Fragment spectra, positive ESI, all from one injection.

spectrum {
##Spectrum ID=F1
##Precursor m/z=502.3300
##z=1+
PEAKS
peak 55.055 / 31
peak 67.054 / 43 = C5H7+
peak 71.073 / 97
peak 81.070 / 96 = C6H9+
peak 86.097 / 1000 = C5H12N+
peak 93.070 / 44 = C7H9+
peak 95.085 / 108 = C7H11+
peak 104.107 / 80 = C5H14NO+
peak 125.000 / 219 = C2H6O4P+
peak 163.016 / 318 = C5H8O4P+
peak 181.026 / 38
peak 184.074 / 89 = C5H15NO4P+
peak 443.256 / 105 = C23H40O6P+
peak 502.329 / 730 = C26H49NO6P+ precursor
}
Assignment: Likely formula C26H48NO6P ([M+H]+, ion C26H49NO6P+). Eluted at 356 s.

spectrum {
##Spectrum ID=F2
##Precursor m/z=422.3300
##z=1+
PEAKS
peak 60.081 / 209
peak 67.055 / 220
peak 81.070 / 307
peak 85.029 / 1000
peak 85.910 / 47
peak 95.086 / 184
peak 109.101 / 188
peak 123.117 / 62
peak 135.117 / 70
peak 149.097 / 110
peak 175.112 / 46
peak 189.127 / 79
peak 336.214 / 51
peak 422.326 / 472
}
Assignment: Candidate ion formulas, none certain: C22H48NO4S+ 0.15. By mass alone: 149.097 C10H13O+, 135.117 C10H15+, 123.117 C9H15+, 109.101 C8H13+, 95.086 C7H11+, 85.029 C4H5O2+, 81.070 C6H9+, 67.055 C5H7+, 60.081 C3H10N+. Often a marker: 85.029 (the acylcarnitine marker); isomers are possible. Eluted at 359 s.

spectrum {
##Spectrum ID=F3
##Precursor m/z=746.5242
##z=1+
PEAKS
peak 57.034 / 28
peak 59.050 / 1000 = C3H7O+
peak 72.081 / 23
peak 86.097 / 37
peak 103.075 / 164 = C5H11O2+
peak 117.091 / 179 = C6H13O2+
peak 131.070 / 946 = C6H11O3+
peak 175.133 / 28
peak 189.111 / 69 = C9H17O4+
}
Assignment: Tentative composition C36H76NO14+. Eluted at 345 s.

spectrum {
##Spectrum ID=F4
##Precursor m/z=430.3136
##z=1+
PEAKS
peak 75.026 / 1000 = C3H7S+
peak 81.070 / 80 = C6H9+
peak 92.053 / 186 = C3H10NS+
peak 107.086 / 78 = C8H11+
peak 159.118 / 57 = C12H15+
peak 174.990 / 90
peak 201.165 / 63
peak 215.180 / 82 = C16H23+
peak 321.257 / 73 = C24H33+
peak 339.269 / 73 = C24H35O+
peak 373.169 / 64
peak 375.164 / 58
peak 413.236 / 491
peak 430.313 / 378 = C27H44NOS+ precursor
}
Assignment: Likely formula C27H47NO3S ([M+H-2H2O]+, ion C27H44NOS+). A better scan would help confirm this. Eluted at 351 s.
Ranked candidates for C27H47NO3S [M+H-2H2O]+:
CSCCNC(=O)CCC(C)C1CCC2C3C(O)CC4CC(O)CCC4(C)C3CCC12C: 0.17
CSCCNC(=O)CCC(C)C1CCC2C3CC(O)C4CC(O)CCC4(C)C3CCC12C (in silico): 0.08
CSCCNC(=O)CCC(C)C1CCC2C3CCC4CC(O)CCC4(C)C3CC(O)C12C: 0.03
none of these: 0.72

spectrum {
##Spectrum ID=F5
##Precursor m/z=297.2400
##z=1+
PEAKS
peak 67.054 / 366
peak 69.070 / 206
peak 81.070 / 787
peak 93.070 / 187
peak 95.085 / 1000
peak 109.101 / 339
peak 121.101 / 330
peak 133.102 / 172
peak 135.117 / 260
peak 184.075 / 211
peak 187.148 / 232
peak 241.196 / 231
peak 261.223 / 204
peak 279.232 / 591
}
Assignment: By mass alone: 95.085 C7H11+, 93.070 C7H9+, 81.070 C6H9+, 69.070 C5H9+, 67.054 C5H7+. Eluted at 347 s.

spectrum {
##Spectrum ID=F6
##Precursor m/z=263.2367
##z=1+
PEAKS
peak 67.055 / 356 = C5H7+
peak 69.070 / 125 = C5H9+
peak 81.070 / 672 = C6H9+
peak 93.070 / 277 = C7H9+
peak 95.086 / 744 = C7H11+
peak 107.086 / 245 = C8H11+
peak 109.101 / 540 = C8H13+
peak 121.101 / 298 = C9H13+
peak 123.117 / 103 = C9H15+
peak 133.101 / 252 = C10H13+
peak 135.117 / 223 = C10H15+
peak 149.133 / 134 = C11H17+
peak 245.227 / 363 = C18H29+
peak 263.237 / 1000 = C18H31O+ precursor
}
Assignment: Ion formula C18H31O+; adduct and structure open. Eluted at 353 s.

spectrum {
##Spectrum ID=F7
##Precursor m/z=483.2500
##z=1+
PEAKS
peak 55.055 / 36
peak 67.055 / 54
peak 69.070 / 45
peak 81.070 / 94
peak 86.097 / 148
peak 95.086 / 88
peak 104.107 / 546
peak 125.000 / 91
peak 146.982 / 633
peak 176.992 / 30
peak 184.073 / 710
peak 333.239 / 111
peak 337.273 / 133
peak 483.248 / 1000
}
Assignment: By mass alone: 104.107 C5H14NO+, 95.086 C7H11+, 86.097 C5H12N+, 81.070 C6H9+, 69.070 C5H9+, 67.055 C5H7+, 55.055 C4H7+. Often a marker: 104.107 (choline); isomers are possible. Eluted at 356 s.

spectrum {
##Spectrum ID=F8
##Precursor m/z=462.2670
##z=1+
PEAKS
peak 95.086 / 105 = C7H11+
peak 119.085 / 110 = C9H11+
peak 126.022 / 1000 = C2H8NO3S+
peak 133.101 / 126 = C10H13+
peak 157.101 / 88 = C12H13+
peak 159.117 / 89 = C12H15+
peak 199.148 / 119 = C15H19+
peak 208.064 / 284 = C7H14NO4S+
peak 209.133 / 298 = C16H17+
peak 227.143 / 318 = C16H19O+
peak 319.242 / 360 = C24H31+
peak 337.251 / 605 = C24H33O+
peak 338.255 / 97
peak 462.267 / 611 = C26H40NO4S+ precursor
}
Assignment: Tentative composition C26H40NO4S+. Eluted at 356 s.

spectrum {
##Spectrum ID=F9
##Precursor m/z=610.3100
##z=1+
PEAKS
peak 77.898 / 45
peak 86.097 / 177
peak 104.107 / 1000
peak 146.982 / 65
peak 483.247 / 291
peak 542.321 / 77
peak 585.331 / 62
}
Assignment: Candidate ion formulas, none certain: C29H50NNaO9P+ 0.15. By mass alone: 104.107 C5H14NO+, 86.097 C5H12N+. Often a marker: 104.107 (choline), 86.097 (leucine or isoleucine immonium); isomers are possible. Eluted at 358 s.

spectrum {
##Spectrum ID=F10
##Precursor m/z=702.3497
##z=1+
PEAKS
peak 86.096 / 86 = C5H12N+
peak 152.056 / 549 = C4H10NO5+
peak 184.045 / 700 = C4H10NO7+
peak 248.100 / 209 = C10H15N3NaO3+
peak 281.098 / 374
peak 293.122 / 265
peak 294.106 / 77
peak 335.133 / 958
peak 340.093 / 156
peak 434.166 / 179
peak 448.123 / 68
peak 464.175 / 268
peak 468.156 / 64
peak 702.351 / 1000 = C33H53N5NaO8S+ precursor
}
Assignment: Likely formula C33H53N5O8S ([M+Na]+, ion C33H53N5NaO8S+). Eluted at 350 s.

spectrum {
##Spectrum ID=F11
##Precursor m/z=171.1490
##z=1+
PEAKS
peak 55.055 / 75 = C4H7+
peak 72.045 / 707 = C3H6NO+
peak 83.086 / 185 = C6H11+
peak 89.071 / 916 = C3H9N2O+
peak 89.940 / 73
peak 92.049 / 27
peak 93.057 / 20
peak 107.950 / 72
peak 125.961 / 64
peak 128.950 / 22
peak 130.967 / 134
peak 143.085 / 48
peak 148.977 / 291
peak 171.149 / 1000 = C9H19N2O+ precursor
}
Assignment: Tentatively 3-Cyclohexyl-1,1-dimethylurea, CN(C)C(=O)NC1CCCCC1 (C9H18N2O, [M+H]+). Eluted at 348 s.
Ranked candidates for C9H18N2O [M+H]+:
3-Cyclohexyl-1,1-dimethylurea, CN(C)C(=O)NC1CCCCC1: 0.57
none of these: 0.43

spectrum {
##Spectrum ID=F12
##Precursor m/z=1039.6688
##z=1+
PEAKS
peak 60.081 / 21
peak 86.096 / 156 = C5H12N+
peak 104.107 / 985 = C5H14NO+
peak 125.000 / 32
peak 184.073 / 1000 = C5H15NO4P+
peak 502.331 / 73
peak 520.340 / 292
peak 521.341 / 22
}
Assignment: Tentative composition C52H101N2O14P2+. Class: Glycerophospholipids. Eluted at 357 s.

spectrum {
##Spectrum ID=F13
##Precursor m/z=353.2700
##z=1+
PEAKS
peak 67.054 / 63 = C5H7+
peak 81.070 / 123 = C6H9+
peak 93.070 / 63 = C7H9+
peak 95.086 / 166 = C7H11+
peak 109.101 / 53 = C8H13+
peak 119.086 / 33 = C9H11+
peak 121.101 / 45 = C9H13+
peak 145.101 / 45 = C11H13+
peak 176.208 / 30
peak 212.074 / 27
peak 261.221 / 126 = C18H29O+
peak 285.355 / 28
peak 312.030 / 31
peak 353.267 / 1000 = C21H37O4+ precursor
}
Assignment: A weak lead: MG 18:3, C21H36O4, [M+H]+. Eluted at 353 s.

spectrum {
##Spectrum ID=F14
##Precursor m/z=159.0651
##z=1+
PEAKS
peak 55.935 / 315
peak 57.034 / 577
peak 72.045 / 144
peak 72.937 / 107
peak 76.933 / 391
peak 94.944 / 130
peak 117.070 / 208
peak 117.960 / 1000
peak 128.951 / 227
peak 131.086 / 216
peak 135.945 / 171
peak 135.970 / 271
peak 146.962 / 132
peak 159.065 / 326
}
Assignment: Likely formula C7H10O4 ([M+H]+, ion C7H11O4+). Eluted at 349 s.

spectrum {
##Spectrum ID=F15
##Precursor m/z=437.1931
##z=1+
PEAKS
peak 67.054 / 28 = C5H7+
peak 70.065 / 29 = C4H8N+
peak 109.101 / 31 = C8H13+
peak 437.194 / 1000 = C22H25N6O4+ precursor
}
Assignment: Tentative composition C22H25N6O4+. Eluted at 354 s.
Ranked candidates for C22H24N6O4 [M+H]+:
Cc1ccc(-n2nc(-c3noc(C(=O)NCCC4=CCCCC4)n3)c(=O)n(C)c2=O)cc1: 0.23
CCn1c(=O)c(-c2noc(C(=O)NCCC3=CCCCC3)n2)nn(-c2ccccc2)c1=O: 0.06
none of these: 0.71

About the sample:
Source: Mus musculus
Mass spectrometer: Q Exactive
Preparation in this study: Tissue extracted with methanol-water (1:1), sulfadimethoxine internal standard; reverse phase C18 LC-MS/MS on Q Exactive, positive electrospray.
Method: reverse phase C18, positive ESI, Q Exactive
Extract: methanol-water (1:1)
Study: ABX 3D Mouse Plates 1-16
Tags: 3DMouse
Repository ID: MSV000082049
